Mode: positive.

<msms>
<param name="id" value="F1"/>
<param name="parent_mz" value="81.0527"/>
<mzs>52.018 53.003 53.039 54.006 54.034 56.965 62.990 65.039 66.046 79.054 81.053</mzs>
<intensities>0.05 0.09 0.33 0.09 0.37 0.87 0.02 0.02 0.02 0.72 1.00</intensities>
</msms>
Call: Formula: undetermined. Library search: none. Retention time: 10.9 min.

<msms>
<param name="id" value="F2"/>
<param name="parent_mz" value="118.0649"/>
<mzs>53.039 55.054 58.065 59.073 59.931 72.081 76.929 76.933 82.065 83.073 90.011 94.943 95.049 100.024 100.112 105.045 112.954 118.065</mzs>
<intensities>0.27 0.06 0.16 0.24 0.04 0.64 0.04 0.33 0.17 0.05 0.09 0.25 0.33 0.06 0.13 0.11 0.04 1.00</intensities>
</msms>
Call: Composition C8H8N+; not identified further. Retention time: 10.9 min.

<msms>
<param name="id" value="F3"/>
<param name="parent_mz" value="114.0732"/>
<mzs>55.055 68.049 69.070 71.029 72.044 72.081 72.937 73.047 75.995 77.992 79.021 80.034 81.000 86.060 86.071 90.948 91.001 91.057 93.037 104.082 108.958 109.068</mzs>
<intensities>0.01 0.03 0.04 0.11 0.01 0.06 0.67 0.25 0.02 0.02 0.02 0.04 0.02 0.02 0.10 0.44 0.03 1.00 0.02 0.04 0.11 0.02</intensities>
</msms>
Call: Formula: undetermined. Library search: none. Retention time: 11.1 min.

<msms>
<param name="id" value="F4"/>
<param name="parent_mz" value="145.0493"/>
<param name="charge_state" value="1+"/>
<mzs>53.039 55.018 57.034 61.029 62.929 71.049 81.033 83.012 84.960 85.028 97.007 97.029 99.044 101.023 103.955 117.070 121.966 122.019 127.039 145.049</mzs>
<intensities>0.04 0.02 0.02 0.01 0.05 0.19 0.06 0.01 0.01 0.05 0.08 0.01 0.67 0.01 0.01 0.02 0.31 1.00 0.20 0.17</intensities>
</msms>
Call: Composition C6H9O4+; not identified further. Much of the strong signal is not assigned to this ion. Retention time: 10.9 min.

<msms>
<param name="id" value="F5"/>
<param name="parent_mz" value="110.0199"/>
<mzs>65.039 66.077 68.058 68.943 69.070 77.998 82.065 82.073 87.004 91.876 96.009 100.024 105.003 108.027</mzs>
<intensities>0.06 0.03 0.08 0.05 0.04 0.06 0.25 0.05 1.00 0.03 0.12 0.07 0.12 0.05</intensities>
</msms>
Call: Reads as magnesium adduct ion (MgC2H4N3O+). This scan alone may not settle the call. Retention time: 11.1 min.

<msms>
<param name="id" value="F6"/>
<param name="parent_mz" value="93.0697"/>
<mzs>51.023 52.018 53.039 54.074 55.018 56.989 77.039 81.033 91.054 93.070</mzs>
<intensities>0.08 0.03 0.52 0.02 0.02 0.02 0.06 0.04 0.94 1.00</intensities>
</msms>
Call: Composition C7H9+; not identified further. Retention time: 11.0 min.

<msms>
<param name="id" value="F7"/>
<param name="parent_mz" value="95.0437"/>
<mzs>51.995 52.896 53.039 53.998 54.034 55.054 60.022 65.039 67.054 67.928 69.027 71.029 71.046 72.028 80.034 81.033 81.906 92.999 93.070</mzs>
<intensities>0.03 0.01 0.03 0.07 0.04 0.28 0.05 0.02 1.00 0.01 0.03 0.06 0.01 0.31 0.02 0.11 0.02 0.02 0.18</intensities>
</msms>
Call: Formula: undetermined. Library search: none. Retention time: 11.1 min.

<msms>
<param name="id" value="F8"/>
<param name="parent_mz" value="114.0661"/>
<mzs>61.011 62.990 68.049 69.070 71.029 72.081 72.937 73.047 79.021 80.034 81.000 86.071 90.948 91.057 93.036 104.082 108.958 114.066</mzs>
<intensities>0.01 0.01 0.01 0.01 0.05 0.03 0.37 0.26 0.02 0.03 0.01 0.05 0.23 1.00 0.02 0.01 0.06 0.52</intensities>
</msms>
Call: Tentative composition C4H8N3O+. The call may need more than this one scan. Much of the strong signal is not assigned to this ion. Retention time: 10.9 min.

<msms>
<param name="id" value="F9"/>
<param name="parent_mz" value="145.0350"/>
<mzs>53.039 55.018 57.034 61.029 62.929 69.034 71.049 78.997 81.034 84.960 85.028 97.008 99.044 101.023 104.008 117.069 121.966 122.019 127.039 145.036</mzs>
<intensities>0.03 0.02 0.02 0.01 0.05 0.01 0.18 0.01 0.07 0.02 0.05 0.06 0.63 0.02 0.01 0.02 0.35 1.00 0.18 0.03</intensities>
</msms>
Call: By mass alone: 99.044 C5H7O2+, 71.049 C4H7O+. Formula: undetermined. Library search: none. Retention time: 10.9 min.

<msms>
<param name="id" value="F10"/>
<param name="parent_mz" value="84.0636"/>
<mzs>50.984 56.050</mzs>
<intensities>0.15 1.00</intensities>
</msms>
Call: C4H7N2+; most likely C4H6N2 as [M+H]+. No structure assigned. The selected precursor is its M+1 isotope peak. Retention time: 10.9 min.

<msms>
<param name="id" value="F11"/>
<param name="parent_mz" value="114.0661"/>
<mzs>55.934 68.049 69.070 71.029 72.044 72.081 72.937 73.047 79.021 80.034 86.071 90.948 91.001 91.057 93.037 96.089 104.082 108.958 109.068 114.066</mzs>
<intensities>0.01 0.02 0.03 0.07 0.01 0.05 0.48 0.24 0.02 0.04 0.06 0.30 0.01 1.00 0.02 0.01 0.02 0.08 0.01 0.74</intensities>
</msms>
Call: Tentative composition C4H8N3O+. The call may need more than this one scan. Much of the strong signal is not assigned to this ion. Retention time: 11.0 min.

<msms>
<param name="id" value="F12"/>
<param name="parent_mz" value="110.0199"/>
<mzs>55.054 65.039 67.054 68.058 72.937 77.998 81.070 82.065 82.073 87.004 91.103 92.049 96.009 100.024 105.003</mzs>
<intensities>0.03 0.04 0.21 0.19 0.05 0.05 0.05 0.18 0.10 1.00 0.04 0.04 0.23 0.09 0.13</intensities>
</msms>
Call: Reads as magnesium adduct ion (MgC2H4N3O+). This scan alone may not settle the call. Retention time: 10.9 min.

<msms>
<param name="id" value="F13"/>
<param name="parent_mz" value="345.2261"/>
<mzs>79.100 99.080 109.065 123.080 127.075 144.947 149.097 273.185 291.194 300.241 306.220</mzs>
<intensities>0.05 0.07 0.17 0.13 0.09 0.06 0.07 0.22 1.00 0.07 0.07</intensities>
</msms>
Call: C18H33O6+; most likely C18H32O6 as [M+H]+. No structure assigned. Retention time: 10.9 min.
Assigned peaks: 99.080 C6H11O+ | 109.065 C7H9O+ | 123.080 C8H11O+ | 127.075 C7H11O2+ | 149.097 C10H13O+ | 273.185 C18H25O2+ loss of H8O4 | 291.194 C18H27O3+ loss of 3 H2O
Possible structures for C18H32O6 [M+H]+ (probability): delta14-9-PhytoF, CCC(O)C=CC(O)C1CC(O)C(CCCCCCCC(=O)O)O1, p=0.07 | delta14-10-PhytoF, CCC(O)C=CC1OC(C(O)CCCCCCCC(=O)O)CC1O, p=0.07 | FA 18:2+4O, CCC(O)C1CC(O)C(C=CC(O)CCCCCCCC(=O)O)O1, p=0.07 | delta10-13-PhytoF, CCC1OC(C(O)C=CC(O)CCCCCCCC(=O)O)CC1O, p=0.04 | none of these, p=0.75

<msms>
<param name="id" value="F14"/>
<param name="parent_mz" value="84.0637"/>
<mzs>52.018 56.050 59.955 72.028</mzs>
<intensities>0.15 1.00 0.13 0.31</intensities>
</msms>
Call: C4H7N2+; most likely C4H6N2 as [M+H]+. No structure assigned. The selected precursor is its M+1 isotope peak. Retention time: 11.0 min.

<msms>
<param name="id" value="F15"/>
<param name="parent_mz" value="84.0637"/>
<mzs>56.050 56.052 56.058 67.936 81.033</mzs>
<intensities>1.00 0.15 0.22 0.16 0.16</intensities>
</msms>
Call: C4H7N2+; most likely C4H6N2 as [M+H]+. No structure assigned. The selected precursor is its M+1 isotope peak. Retention time: 11.1 min.

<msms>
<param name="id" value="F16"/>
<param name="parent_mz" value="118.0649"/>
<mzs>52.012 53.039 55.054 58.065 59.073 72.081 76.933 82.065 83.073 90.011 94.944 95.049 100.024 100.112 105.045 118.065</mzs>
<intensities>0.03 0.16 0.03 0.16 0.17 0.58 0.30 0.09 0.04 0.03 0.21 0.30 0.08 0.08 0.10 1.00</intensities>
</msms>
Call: Composition C8H8N+; not identified further. Retention time: 11.0 min.

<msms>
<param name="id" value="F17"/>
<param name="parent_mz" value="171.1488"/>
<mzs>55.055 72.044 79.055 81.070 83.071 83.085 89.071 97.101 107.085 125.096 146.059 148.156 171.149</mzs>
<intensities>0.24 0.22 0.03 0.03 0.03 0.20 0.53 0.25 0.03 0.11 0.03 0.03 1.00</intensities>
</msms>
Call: [M+H]+ of C9H18N2O; a weak lead is 3-Cyclohexyl-1,1-dimethylurea, CN(C)C(=O)NC1CCCCC1 or something close to it. Retention time: 11.1 min.
Assigned peaks: 55.055 C4H7+ | 72.044 C3H6NO+ loss of C6H13N | 79.055 C6H7+ loss of C3H12N2O | 81.070 C6H9+ loss of C3H10N2O | 83.085 C6H11+ loss of C3H8N2O | 89.071 C3H9N2O+ loss of C6H10 | 97.101 C7H13+ loss of C2H6N2O | 107.085 C8H11+ loss of CH8N2O | 125.096 C8H13O+ loss of CH6N2 | 171.149 precursor
Possible structures for C9H18N2O [M+H]+ (probability): 3-Cyclohexyl-1,1-dimethylurea, CN(C)C(=O)NC1CCCCC1, p=0.31 | none of these, p=0.69

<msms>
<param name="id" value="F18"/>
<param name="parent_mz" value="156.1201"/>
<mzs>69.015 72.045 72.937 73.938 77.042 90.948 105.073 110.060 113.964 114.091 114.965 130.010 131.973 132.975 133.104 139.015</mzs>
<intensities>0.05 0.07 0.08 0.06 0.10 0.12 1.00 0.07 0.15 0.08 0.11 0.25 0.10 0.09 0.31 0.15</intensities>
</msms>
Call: Formula: undetermined. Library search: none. Retention time: 11.0 min.

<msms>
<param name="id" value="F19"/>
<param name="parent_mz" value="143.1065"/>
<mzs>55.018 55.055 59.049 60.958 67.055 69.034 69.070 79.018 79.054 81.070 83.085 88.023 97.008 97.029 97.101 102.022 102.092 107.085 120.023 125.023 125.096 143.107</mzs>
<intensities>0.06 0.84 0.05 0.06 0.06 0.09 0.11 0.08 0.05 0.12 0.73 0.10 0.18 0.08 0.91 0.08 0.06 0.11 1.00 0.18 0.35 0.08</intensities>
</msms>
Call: C8H15O2+; most likely C8H14O2 as [M+H]+. No structure assigned. Retention time: 11.1 min.
Assigned peaks: 55.018 C3H3O+ loss of C5H12O | 55.055 C4H7+ loss of C4H8O2 | 59.049 C3H7O+ loss of C5H8O | 67.055 C5H7+ loss of C3H8O2 | 69.034 C4H5O+ loss of C4H10O | 69.070 C5H9+ loss of C3H6O2 | 79.054 C6H7+ loss of C2H8O2 | 81.070 C6H9+ loss of C2H6O2 | 83.085 C6H11+ loss of C2H4O2 | 97.101 C7H13+ loss of CH2O2 | 107.085 C8H11+ loss of 2 H2O | 125.096 C8H13O+ loss of H2O | 143.107 precursor
Possible structures for C8H14O2 [M+H]+ (probability): CCCC1CCCC(=O)O1, p=0.07 | gamma-Octanolactone, CCCCC1CCC(=O)O1, p=0.04 | none of these, p=0.89

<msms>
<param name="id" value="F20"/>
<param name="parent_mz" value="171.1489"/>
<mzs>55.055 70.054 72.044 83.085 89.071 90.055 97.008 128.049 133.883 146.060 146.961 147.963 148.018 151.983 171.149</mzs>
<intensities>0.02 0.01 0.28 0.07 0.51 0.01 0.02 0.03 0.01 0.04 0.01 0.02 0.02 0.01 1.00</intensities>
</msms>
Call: C9H19N2O+; most likely C9H18N2O as [M+H]+. No structure assigned. Retention time: 11.0 min.
Assigned peaks: 55.055 C4H7+ | 72.044 C3H6NO+ loss of C6H13N | 83.085 C6H11+ loss of C3H8N2O | 89.071 C3H9N2O+ loss of C6H10 | 171.149 precursor
Possible structures for C9H18N2O [M+H]+ (probability): 3-Cyclohexyl-1,1-dimethylurea, CN(C)C(=O)NC1CCCCC1, p=0.27 | none of these, p=0.73

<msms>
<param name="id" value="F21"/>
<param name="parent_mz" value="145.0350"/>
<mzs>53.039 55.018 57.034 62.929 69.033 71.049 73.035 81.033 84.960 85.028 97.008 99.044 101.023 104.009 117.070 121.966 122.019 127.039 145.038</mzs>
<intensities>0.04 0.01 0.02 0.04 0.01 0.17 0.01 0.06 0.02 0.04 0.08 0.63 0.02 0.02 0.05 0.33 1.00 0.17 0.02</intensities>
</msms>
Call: By mass alone: 99.044 C5H7O2+, 81.033 C5H5O+, 71.049 C4H7O+. Formula: undetermined. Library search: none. Retention time: 11.0 min.

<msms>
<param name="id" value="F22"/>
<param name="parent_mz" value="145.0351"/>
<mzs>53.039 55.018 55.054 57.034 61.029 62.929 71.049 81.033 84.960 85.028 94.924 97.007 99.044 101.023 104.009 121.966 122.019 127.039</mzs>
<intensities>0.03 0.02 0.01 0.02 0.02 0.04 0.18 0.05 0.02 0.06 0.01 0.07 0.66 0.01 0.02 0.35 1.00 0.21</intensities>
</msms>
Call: By mass alone: 99.044 C5H7O2+, 85.028 C4H5O2+, 71.049 C4H7O+. Formula: undetermined. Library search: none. Retention time: 11.1 min.

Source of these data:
Organism: Homo sapiens
This injection: method: LC-MS/MS positive, data-dependent MS2 setting IE2; material: serum (reference material SRM 909c)
Project: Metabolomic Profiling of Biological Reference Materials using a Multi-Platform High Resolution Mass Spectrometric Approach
